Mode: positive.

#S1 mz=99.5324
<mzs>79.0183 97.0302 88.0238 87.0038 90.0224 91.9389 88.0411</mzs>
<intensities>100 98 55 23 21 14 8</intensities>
No confident formula. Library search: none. RT = 373 s

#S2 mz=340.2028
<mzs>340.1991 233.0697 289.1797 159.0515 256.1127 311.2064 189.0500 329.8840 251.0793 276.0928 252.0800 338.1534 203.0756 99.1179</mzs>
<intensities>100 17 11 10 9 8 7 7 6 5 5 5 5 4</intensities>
By mass alone: 99.1179 C7H15+. No confident formula. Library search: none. RT = 396 s

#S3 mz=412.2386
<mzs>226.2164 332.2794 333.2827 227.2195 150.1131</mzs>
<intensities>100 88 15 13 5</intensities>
Ranked ion formulas (unconfirmed): C18H40NO5P2+ (84% of fragment height). The first would be C18H39NO5P2 as [M+H]+. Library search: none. RT = 298 s

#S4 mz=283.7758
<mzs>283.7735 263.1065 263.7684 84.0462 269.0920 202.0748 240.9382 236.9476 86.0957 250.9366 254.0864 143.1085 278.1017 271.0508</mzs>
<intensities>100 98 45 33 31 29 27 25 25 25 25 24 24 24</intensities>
Losses from the precursor: HF to 263.7684. No confident formula. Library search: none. RT = 109 s

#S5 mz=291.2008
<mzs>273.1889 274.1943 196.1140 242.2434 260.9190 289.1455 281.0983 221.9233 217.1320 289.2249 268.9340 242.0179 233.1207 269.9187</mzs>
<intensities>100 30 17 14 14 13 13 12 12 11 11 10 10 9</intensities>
Ion formula probably C15H31O3S+. A better scan would help confirm this. RT = 286 s

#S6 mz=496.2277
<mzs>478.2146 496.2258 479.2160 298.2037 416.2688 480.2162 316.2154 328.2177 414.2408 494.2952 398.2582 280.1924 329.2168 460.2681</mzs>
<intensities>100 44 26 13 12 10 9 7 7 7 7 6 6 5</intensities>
Losses from the precursor: H2O to 478.2146. Ranked ion formulas (unconfirmed): C27H34N3O4S+ (58% of fragment height). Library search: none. RT = 341 s

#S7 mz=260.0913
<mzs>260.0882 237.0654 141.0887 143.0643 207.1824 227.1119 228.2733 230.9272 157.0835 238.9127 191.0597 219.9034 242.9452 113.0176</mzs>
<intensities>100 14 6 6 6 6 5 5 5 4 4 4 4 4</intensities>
Composition C12H15NNaO4+; not identified further. This ion alone may not settle the call. RT = 169 s

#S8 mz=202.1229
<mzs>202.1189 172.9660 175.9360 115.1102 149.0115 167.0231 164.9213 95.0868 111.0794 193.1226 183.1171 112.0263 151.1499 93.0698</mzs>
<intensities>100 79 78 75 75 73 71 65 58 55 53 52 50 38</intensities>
By mass alone: 95.0868 C7H11+. No confident formula. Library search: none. RT = 402 s

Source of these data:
Organism: Homo sapiens
Instrument: maXis
Preparation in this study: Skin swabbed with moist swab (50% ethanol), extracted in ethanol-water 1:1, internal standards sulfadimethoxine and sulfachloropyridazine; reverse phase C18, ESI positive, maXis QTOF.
Material: facial skin swab
Clinical group: healthy
Extract: ethanol-water 1:1
Method: C18 reverse phase, ESI positive, maXis
Data set: Shiseido skin samples
Tags: skin, beauty products
